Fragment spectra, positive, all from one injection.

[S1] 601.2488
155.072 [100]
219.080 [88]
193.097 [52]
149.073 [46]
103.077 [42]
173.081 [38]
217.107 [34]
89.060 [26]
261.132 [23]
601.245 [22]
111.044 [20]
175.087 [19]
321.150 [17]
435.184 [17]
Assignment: Ion C26H42NaO14+, likely [M+Na]+ of C26H42O14; structure open. This ion alone may not settle the call. Retention time: 4.3 min.
Peaks:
  89.060: C4H9O2+
  103.077: C5H11O2+
  111.044: C6H7O2+
  173.081: C8H13O4+
  601.245: C26H42NaO14+ (precursor)

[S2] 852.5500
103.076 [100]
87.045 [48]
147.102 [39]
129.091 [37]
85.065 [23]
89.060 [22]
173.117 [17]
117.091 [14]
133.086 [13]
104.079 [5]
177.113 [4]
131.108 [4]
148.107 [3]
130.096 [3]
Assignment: Fragments with one fitting formula: 89.060 C4H9O2+, 87.045 C4H7O2+. Often a marker: 89.060 (polyethylene glycol unit); isomers are possible. No formula scored well. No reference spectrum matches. Retention time: 4.3 min.

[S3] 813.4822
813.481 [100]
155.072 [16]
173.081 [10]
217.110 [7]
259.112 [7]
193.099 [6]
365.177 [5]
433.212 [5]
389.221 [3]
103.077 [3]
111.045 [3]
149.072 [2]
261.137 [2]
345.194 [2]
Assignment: Fragments with one fitting formula: 111.045 C6H7O2+. No formula scored well. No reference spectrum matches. Retention time: 4.3 min.

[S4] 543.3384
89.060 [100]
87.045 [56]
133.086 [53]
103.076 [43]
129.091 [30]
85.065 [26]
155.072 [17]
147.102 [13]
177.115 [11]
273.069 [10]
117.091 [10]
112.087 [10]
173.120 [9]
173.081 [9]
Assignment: Ion C25H51O12+, likely [M+H]+ of C25H50O12; structure open. Retention time: 4.3 min.
Peaks:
  85.065: C5H9O+
  87.045: C4H7O2+
  89.060: C4H9O2+
  103.076: C5H11O2+
  117.091: C6H13O2+
  129.091: C7H13O2+
  147.102: C7H15O3+
  173.081: C8H13O4+
Candidates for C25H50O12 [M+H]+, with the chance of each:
  C=CCOCCOCCOCCOCCOCCOCCOCCOCCOCCOCCOCCO 0.30
  not listed 0.70

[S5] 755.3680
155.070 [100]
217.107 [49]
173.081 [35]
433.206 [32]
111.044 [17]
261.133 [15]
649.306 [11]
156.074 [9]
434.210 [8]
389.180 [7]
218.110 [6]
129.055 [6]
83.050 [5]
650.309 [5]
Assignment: Ion C34H59O18+, likely [M+H]+ of C34H58O18; structure open. Retention time: 4.2 min.
Peaks:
  83.050: C5H7O+
  111.044: C6H7O2+
  129.055: C6H9O3+
  173.081: C8H13O4+
  217.107: C10H17O5+
  261.133: C12H21O6+
  389.180: C18H29O9+
  433.206: C20H33O10+
  649.306: C30H49O15+ loss of C4H10O3

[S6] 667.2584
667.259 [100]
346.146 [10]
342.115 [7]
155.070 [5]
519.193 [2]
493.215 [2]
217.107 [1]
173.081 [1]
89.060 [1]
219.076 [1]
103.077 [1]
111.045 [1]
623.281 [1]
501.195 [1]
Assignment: Fragments with one fitting formula: 111.045 C6H7O2+, 103.077 C5H11O2+, 89.060 C4H9O2+. No formula scored well. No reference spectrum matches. Retention time: 4.3 min.

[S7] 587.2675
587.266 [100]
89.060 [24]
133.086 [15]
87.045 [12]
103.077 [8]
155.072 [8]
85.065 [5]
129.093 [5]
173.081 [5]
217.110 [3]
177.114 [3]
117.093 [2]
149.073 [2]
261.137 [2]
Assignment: Ion formula probably C26H44NaO13+. This ion alone may not settle the call. Retention time: 4.3 min.
Peaks:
  85.065: C5H9O+
  87.045: C4H7O2+
  89.060: C4H9O2+
  103.077: C5H11O2+
  117.093: C6H13O2+
  129.093: C7H13O2+
  173.081: C8H13O4+
  177.114: C8H17O4+
  587.266: C26H44NaO13+ (precursor)

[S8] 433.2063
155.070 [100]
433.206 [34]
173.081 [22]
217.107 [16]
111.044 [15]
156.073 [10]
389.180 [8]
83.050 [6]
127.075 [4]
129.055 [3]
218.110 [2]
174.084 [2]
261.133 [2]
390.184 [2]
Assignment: Tentatively 1,4,7,14,17,20-hexaoxacyclohexacosane-8,13,21,26-tetrone, O=C1CCCCC(=O)OCCOCCOC(=O)CCCCC(=O)OCCOCCO1 (C20H32O10, [M+H]+). Likely class: Carboxylic acids and derivatives. Retention time: 4.2 min.
Peaks:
  83.050: C5H7O+
  111.044: C6H7O2+
  127.075: C7H11O2+
  173.081: C8H13O4+
  217.107: C10H17O5+
  389.180: C18H29O9+ loss of C2H4O
  433.206: C20H33O10+ (precursor)
Candidates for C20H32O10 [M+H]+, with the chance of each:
  1,4,7,14,17,20-hexaoxacyclohexacosane-8,13,21,26-tetrone, O=C1CCCCC(=O)OCCOCCOC(=O)CCCCC(=O)OCCOCCO1 0.67
  not listed 0.33

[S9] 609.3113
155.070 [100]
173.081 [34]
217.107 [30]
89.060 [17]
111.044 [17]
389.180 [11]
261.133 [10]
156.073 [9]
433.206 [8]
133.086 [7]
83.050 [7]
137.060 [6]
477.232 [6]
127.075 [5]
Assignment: Ion formula probably C28H49O14+. Retention time: 4.3 min.
Peaks:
  83.050: C5H7O+
  89.060: C4H9O2+
  111.044: C6H7O2+
  127.075: C7H11O2+
  137.060: C8H9O2+
  173.081: C8H13O4+
  217.107: C10H17O5+
  261.133: C12H21O6+
  389.180: C18H29O9+
  433.206: C20H33O10+ loss of C8H16O4
  477.232: C22H37O11+ loss of C6H12O3

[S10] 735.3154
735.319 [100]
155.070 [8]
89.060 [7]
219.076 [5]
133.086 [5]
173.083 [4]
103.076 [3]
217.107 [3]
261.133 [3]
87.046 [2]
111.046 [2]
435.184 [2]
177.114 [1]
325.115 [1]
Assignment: Fragments with one fitting formula: 111.046 C6H7O2+, 89.060 C4H9O2+, 87.046 C4H7O2+. Often a marker: 89.060 (polyethylene glycol unit); isomers are possible. No formula scored well. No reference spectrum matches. Retention time: 4.4 min.

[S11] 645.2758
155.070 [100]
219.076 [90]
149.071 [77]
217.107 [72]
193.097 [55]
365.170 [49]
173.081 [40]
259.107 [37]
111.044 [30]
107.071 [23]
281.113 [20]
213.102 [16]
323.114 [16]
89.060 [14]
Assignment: Ion formula probably C28H46NaO15+. This ion alone may not settle the call. Retention time: 4.3 min.

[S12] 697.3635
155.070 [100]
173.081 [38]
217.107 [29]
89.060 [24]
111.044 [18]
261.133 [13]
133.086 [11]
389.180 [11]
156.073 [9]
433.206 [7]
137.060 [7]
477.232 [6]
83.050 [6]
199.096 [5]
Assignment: Ion formula probably C32H57O16+. This ion alone may not settle the call. Retention time: 4.3 min.
Peaks:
  83.050: C5H7O+
  89.060: C4H9O2+
  111.044: C6H7O2+
  137.060: C8H9O2+
  173.081: C8H13O4+
  199.096: C10H15O4+
  217.107: C10H17O5+
  261.133: C12H21O6+
  389.180: C18H29O9+
  433.206: C20H33O10+
  477.232: C22H37O11+

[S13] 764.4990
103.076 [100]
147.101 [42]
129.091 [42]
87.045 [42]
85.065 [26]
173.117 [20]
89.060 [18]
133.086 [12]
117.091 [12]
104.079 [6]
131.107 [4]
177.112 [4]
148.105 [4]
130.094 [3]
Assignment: Ion C35H74NO16+, likely [M+NH4]+ of C35H70O16; structure open. Retention time: 4.2 min.
Peaks:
  85.065: C5H9O+
  87.045: C4H7O2+
  89.060: C4H9O2+
  103.076: C5H11O2+
  117.091: C6H13O2+
  129.091: C7H13O2+
  131.107: C7H15O2+
  147.101: C7H15O3+
  173.117: C9H17O3+

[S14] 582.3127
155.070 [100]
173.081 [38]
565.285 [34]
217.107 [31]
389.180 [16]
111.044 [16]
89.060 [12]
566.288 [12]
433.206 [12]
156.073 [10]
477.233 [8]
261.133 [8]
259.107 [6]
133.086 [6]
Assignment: Ion formula probably C26H48NO13+. Retention time: 4.2 min.
Peaks:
  89.060: C4H9O2+
  111.044: C6H7O2+
  173.081: C8H13O4+
  217.107: C10H17O5+
  261.133: C12H21O6+
  389.180: C18H29O9+ loss of C8H19NO4
  433.206: C20H33O10+ loss of C6H15NO3
  477.233: C22H37O11+ loss of C4H11NO2
  565.285: C26H45O13+ loss of NH3

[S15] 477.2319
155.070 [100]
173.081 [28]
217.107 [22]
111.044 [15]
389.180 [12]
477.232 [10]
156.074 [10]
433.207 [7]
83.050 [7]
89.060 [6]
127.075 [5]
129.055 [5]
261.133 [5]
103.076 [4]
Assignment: Ion C22H37O11+, likely [M+H]+ of C22H36O11; structure open. Retention time: 4.2 min.
Peaks:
  83.050: C5H7O+
  89.060: C4H9O2+
  103.076: C5H11O2+
  111.044: C6H7O2+
  127.075: C7H11O2+
  129.055: C6H9O3+
  173.081: C8H13O4+
  217.107: C10H17O5+
  261.133: C12H21O6+
  389.180: C18H29O9+ loss of C4H8O2
  433.207: C20H33O10+ loss of C2H4O
  477.232: C22H37O11+ (precursor)
Candidates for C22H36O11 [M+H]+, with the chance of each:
  O=C1CCCCC(=O)OCCOCCOC(=O)CCCCC(=O)OCCOCCOCCO1 (in silico) 0.20
  not listed 0.80

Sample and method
Sample origin: Homo sapiens
Instrument: Q Exactive
Preparation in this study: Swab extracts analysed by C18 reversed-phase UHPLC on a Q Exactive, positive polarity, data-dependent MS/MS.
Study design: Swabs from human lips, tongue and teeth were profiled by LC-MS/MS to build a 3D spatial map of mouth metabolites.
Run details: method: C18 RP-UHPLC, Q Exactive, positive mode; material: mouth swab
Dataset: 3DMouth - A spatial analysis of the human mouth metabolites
Keywords: Human, Swab, Mouth, Teeth
